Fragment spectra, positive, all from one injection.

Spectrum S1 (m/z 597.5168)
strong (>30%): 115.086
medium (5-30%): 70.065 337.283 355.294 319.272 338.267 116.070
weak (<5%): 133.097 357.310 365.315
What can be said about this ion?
Ion C35H69N2O5+, likely [M+H]+ of C35H68N2O5; structure open. Likely class: Carboxylic acids and derivatives. Estimated probability 0.99. RT = 1467 s.
Candidates for C35H68N2O5 [M+H]+, with the chance of each: 0.10 CCCCCCCCCCCCC(CC(=O)NC(CCCN)C(=O)O)OC(=O)CCCCCCCCCCCC(C)C (in silico) | 0.05 CC(C)CCCCCCCCCCCC(=O)OC(CCCCCCCCCC(C)C)CC(=O)NC(CCCN)C(=O)O (in silico) | 0.03 CCCCCCCCCCCCCCC(=O)OC(CCCCCCC)CCCCCCC(=O)NC(CCCN)C(=O)O | 0.03 5-amino-2-(9-undecanoyloxynonadecanoylamino)pentanoic acid, CCCCCCCCCCC(=O)OC(CCCCCCCCCC)CCCCCCCC(=O)NC(CCCN)C(=O)O | 0.79 something else
Fragment ions: 355.294 = C20H39N2O3+ | 338.267 = C20H36NO3+ | 337.283 = C20H37N2O2+ | 133.097 = C5H13N2O2+ | 116.070 = C5H10NO2+ | 115.086 = C5H11N2O+ | 70.065 = C4H8N+

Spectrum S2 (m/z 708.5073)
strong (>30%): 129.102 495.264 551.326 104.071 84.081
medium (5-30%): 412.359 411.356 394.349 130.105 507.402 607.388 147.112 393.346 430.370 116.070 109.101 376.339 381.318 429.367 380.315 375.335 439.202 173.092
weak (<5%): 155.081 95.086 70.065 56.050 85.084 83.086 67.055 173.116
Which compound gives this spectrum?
Fragments with one fitting formula: 173.092 C7H13N2O3+, 147.112 C6H15N2O2+, 129.102 C6H13N2O+, 116.070 C5H10NO2+, 109.101 C8H13+, 104.071 C4H10NO2+, 84.081 C5H10N+. Commonly read as 84.081 (lysine or pipecolate immonium), though other structures fit. RT = 1465 s

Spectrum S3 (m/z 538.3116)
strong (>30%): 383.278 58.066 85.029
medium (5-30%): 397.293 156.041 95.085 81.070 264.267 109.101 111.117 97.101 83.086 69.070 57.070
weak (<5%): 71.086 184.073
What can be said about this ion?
Tentatively the lipid PE 20:1;O (C25H48NO9P, [M+H]+). Estimated probability 0.54. RT = 1467 s.
Fragment ions: 397.293 = C23H41O5+ | 383.278 = C22H39O5+ | 156.041 = C3H11NO4P+ | 111.117 = C8H15+ | 109.101 = C8H13+ | 97.101 = C7H13+ | 95.085 = C7H11+ | 85.029 = C4H5O2+ | 83.086 = C6H11+ | 81.070 = C6H9+ | 69.070 = C5H9+ | 58.066 = C3H8N+ | 57.070 = C4H9+

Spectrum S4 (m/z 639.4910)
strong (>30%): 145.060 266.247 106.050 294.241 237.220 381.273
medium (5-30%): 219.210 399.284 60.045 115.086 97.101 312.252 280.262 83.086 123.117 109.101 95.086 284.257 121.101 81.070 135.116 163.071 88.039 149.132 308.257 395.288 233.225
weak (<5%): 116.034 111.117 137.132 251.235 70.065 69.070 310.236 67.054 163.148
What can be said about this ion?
Ion C36H67N2O7+, likely [M+H]+ of C36H66N2O7; structure open. Likely class: Carboxylic acids and derivatives. Estimated probability 0.98. RT = 1464 s.
Candidates for C36H66N2O7 [M+H]+, with the chance of each: 0.30 CC(C)CCCCCCCC=CCCC(=O)OC(CCCCCCCCCCC(C)C)CC(=O)NCC(=O)NC(CO)C(=O)O | 0.11 CCCCCC=CCCCCCCCC(=O)OC(CCCCCCCC)CCCCCCC(=O)NCC(=O)NC(CO)C(=O)O | 0.59 something else
Fragment ions: 399.284 = C21H39N2O5+ | 395.288 = C22H39N2O4+ | 381.273 = C21H37N2O4+ | 312.252 = C18H34NO3+ | 308.257 = C19H34NO2+ | 294.241 = C18H32NO2+ | 280.262 = C18H34NO+ | 266.247 = C17H32NO+ | 237.220 = C16H29O+ | 233.225 = C17H29+ | 219.210 = C16H27+ | 163.071 = C5H11N2O4+ | 149.132 = C11H17+ | 145.060 = C5H9N2O3+ | 137.132 = C10H17+ | 135.116 = C10H15+ | 123.117 = C9H15+ | 121.101 = C9H13+ | 116.034 = C4H6NO3+ | 115.086 = C5H11N2O+ | 111.117 = C8H15+ | 109.101 = C8H13+ | 106.050 = C3H8NO3+ | 97.101 = C7H13+ | 95.086 = C7H11+ | 88.039 = C3H6NO2+ | 83.086 = C6H11+ | 81.070 = C6H9+ | 70.065 = C4H8N+ | 60.045 = C2H6NO+

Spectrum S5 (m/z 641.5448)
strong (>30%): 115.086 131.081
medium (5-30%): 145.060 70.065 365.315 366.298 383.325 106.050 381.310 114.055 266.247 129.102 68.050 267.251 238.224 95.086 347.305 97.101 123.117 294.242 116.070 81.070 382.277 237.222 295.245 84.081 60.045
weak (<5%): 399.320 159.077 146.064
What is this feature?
Ion C37H73N2O6+, likely [M+H]+ of C37H72N2O6; structure open. This scan alone may not settle the call. Estimated probability 0.74. RT = 1465 s.
Fragment ions: 399.320 = C22H43N2O4+ | 383.325 = C22H43N2O3+ | 381.310 = C22H41N2O3+ | 365.315 = C22H41N2O2+ | 347.305 = C22H39N2O+ | 294.242 = C18H32NO2+ | 266.247 = C17H32NO+ | 237.222 = C16H29O+ | 145.060 = C5H9N2O3+ | 131.081 = C5H11N2O2+ | 129.102 = C6H13N2O+ | 123.117 = C9H15+ | 116.070 = C5H10NO2+ | 115.086 = C5H11N2O+ | 114.055 = C5H8NO2+ | 106.050 = C3H8NO3+ | 97.101 = C7H13+ | 95.086 = C7H11+ | 84.081 = C5H10N+ | 81.070 = C6H9+ | 70.065 = C4H8N+ | 68.050 = C4H6N+ | 60.045 = C2H6NO+

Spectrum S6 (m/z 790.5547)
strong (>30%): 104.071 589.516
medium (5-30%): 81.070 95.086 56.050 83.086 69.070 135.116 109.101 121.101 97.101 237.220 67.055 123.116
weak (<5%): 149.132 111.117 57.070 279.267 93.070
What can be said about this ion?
Likely the lipid PS 36:1 (C42H80NO10P, [M+H]+). Estimated probability 0.85. RT = 1471 s.
Fragment ions: 589.516 = C38H69O4+ | 237.220 = C16H29O+ | 149.132 = C11H17+ | 135.116 = C10H15+ | 123.116 = C9H15+ | 121.101 = C9H13+ | 109.101 = C8H13+ | 104.071 = C4H10NO2+ | 97.101 = C7H13+ | 95.086 = C7H11+ | 83.086 = C6H11+ | 81.070 = C6H9+ | 69.070 = C5H9+ | 67.055 = C5H7+ | 56.050 = C3H6N+

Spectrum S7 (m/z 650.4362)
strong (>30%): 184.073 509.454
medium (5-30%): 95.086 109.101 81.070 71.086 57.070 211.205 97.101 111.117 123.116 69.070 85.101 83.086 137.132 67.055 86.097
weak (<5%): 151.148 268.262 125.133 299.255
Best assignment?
Ion C33H65NO9P+, likely [M+H]+ of C33H64NO9P; structure open. Likely class: Glycerophospholipids. Estimated probability 0.80. RT = 1470 s.
Fragment ions: 509.454 = C32H61O4+ | 211.205 = C14H27O+ | 184.073 = C5H15NO4P+ | 137.132 = C10H17+ | 123.116 = C9H15+ | 111.117 = C8H15+ | 109.101 = C8H13+ | 97.101 = C7H13+ | 95.086 = C7H11+ | 86.097 = C5H12N+ | 85.101 = C6H13+ | 83.086 = C6H11+ | 81.070 = C6H9+ | 71.086 = C5H11+ | 69.070 = C5H9+ | 67.055 = C5H7+ | 57.070 = C4H9+

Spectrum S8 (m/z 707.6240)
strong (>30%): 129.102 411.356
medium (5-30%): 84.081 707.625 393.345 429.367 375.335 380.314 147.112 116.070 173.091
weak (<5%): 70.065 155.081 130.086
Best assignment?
Ion formula probably C43H83N2O5+. Estimated probability 0.78. RT = 1469 s.
Fragment ions: 707.625 = C43H83N2O5+ precursor | 429.367 = C24H49N2O4+ | 411.356 = C24H47N2O3+ | 393.345 = C24H45N2O2+ | 380.314 = C23H42NO3+ | 375.335 = C24H43N2O+ | 173.091 = C7H13N2O3+ | 155.081 = C7H11N2O2+ | 147.112 = C6H15N2O2+ | 129.102 = C6H13N2O+ | 116.070 = C5H10NO2+ | 84.081 = C5H10N+ | 70.065 = C4H8N+

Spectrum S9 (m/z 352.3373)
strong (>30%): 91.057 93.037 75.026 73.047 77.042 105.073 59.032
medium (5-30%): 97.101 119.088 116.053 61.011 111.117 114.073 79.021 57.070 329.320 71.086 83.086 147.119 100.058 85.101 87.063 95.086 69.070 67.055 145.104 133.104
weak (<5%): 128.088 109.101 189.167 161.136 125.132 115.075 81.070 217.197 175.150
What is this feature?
Fragments with one fitting formula: 111.117 C8H15+, 97.101 C7H13+, 95.086 C7H11+, 85.101 C6H13+, 83.086 C6H11+, 71.086 C5H11+, 69.070 C5H9+, 67.055 C5H7+, 57.070 C4H9+. RT = 1468 s

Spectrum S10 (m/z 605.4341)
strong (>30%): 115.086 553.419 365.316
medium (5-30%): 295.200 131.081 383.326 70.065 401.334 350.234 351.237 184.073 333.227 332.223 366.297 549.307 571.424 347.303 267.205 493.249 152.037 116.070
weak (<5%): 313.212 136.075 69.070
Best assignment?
Fragments with one fitting formula: 131.081 C5H11N2O2+, 116.070 C5H10NO2+, 115.086 C5H11N2O+, 70.065 C4H8N+. Commonly read as 70.065 (proline immonium), though other structures fit. RT = 1467 s

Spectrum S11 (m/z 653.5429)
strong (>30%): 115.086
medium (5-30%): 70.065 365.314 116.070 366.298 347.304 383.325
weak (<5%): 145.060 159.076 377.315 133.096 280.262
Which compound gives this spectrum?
Ion C38H73N2O6+, likely [M+H]+ of C38H72N2O6; structure open. Estimated probability 0.88. RT = 1471 s.
Candidates for C38H72N2O6 [M+H]+, with the chance of each: 0.15 CC(C)CCCCCCCCCCCC(CC(=O)NC(CCCN)C(=O)O)OC(=O)CC(=O)CCCCCCCCCCC(C)C (in silico) | 0.85 something else
Fragment ions: 383.325 = C22H43N2O3+ | 366.298 = C22H40NO3+ | 365.314 = C22H41N2O2+ | 347.304 = C22H39N2O+ | 145.060 = C5H9N2O3+ | 116.070 = C5H10NO2+ | 115.086 = C5H11N2O+ | 70.065 = C4H8N+

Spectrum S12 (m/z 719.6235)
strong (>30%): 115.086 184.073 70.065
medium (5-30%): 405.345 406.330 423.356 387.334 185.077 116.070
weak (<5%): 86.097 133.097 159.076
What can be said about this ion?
Fragments with one fitting formula: 116.070 C5H10NO2+, 115.086 C5H11N2O+, 70.065 C4H8N+. Commonly read as 70.065 (proline immonium), though other structures fit. RT = 1469 s

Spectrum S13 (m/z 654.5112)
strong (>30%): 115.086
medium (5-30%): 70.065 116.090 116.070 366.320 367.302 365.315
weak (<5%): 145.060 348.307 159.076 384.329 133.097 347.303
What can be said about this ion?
[M+H]+ of C37H68N2O7; a weak lead is CCCCCC=CCCCCCCCC(=O)OC(CCCCCCCC)CCCCCCCC(=O)NCC(=O)NC(CO)C(=O)O or something close to it. Likely class: Carboxylic acids and derivatives. The selected precursor is its M+1 isotope peak. Estimated probability 0.51. RT = 1471 s

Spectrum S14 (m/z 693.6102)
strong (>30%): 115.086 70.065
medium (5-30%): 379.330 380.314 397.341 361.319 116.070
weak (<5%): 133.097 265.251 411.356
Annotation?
Ion C42H81N2O5+, likely [M+H]+ of C42H80N2O5; structure open. Likely class: Carboxylic acids and derivatives. Estimated probability 0.98. RT = 1468 s.
Candidates for C42H80N2O5 [M+H]+, with the chance of each: 0.24 CCCCCCCCCCCCCCCC(CC(=O)NC(CCCN)C(=O)O)OC(=O)CCCCCCCCCC1CC1CCCCCC | 0.03 CCCCCCCCCC=CCCCCCCCC(=O)OC(CCCCCCCCC)CCCCCCCC(=O)NC(CCCN)C(=O)O | 0.03 CCCCCCCCC=CCCCCCCCCC(=O)OC(CCCCCCCCCCCCCCC)CC(=O)NC(CCCN)C(=O)O (in silico) | 0.70 something else
Fragment ions: 397.341 = C23H45N2O3+ | 380.314 = C23H42NO3+ | 379.330 = C23H43N2O2+ | 361.319 = C23H41N2O+ | 133.097 = C5H13N2O2+ | 116.070 = C5H10NO2+ | 115.086 = C5H11N2O+ | 70.065 = C4H8N+

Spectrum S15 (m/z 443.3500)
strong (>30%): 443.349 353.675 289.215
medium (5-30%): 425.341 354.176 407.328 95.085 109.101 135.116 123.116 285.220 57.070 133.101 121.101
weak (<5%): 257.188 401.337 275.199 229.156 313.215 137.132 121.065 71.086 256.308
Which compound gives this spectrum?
Ion C29H47O3+, likely [M+H]+ of C29H46O3; structure open. Estimated probability 0.85. RT = 1465 s.
Candidates for C29H46O3 [M+H]+, with the chance of each: 0.10 CC1(CO)CCC2(C)CCC3C(=CC(=O)C4C3(C)CCC3C(C)(C)C(O)CCC34C)C2C1 | 0.90 something else
Fragment ions: 443.349 = C29H47O3+ precursor | 425.341 = C29H45O2+ (loss of H2O) | 313.215 = C21H29O2+ | 289.215 = C19H29O2+ | 285.220 = C20H29O+ | 275.199 = C18H27O2+ | 137.132 = C10H17+ | 135.116 = C10H15+ | 133.101 = C10H13+ | 123.116 = C9H15+ | 121.101 = C9H13+ | 121.065 = C8H9O+ | 109.101 = C8H13+ | 95.085 = C7H11+ | 71.086 = C5H11+ | 57.070 = C4H9+

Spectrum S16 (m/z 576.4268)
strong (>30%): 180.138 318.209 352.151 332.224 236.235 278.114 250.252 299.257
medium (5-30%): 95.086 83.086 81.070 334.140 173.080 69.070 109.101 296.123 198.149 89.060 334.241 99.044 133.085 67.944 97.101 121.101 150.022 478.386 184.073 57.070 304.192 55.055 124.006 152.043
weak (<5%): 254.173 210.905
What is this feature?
Ion C31H62NO6S+, likely [M+H]+ of C31H61NO6S; structure open. Estimated probability 0.71. RT = 1465 s.
Fragment ions: 334.241 = C17H36NO3S+ | 332.224 = C17H34NO3S+ | 318.209 = C16H32NO3S+ | 299.257 = C18H35O3+ | 250.252 = C17H32N+ | 198.149 = C11H20NO2+ | 180.138 = C11H18NO+ | 173.080 = C8H13O4+ | 150.022 = C4H8NO3S+ | 124.006 = C2H6NO3S+ | 121.101 = C9H13+ | 109.101 = C8H13+ | 99.044 = C5H7O2+ | 97.101 = C7H13+ | 95.086 = C7H11+ | 83.086 = C6H11+ | 81.070 = C6H9+ | 69.070 = C5H9+ | 57.070 = C4H9+ | 55.055 = C4H7+

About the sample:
Organism: Erythrobacter vulgaris
Instrument: Q Exactive Plus
Study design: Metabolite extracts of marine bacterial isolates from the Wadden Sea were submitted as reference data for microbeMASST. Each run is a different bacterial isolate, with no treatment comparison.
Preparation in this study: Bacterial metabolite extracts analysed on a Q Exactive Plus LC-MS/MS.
Material: bacterial metabolite extract
Setting: Wadden Sea isolate
Dataset: microbeMASST submission MPI Bremen
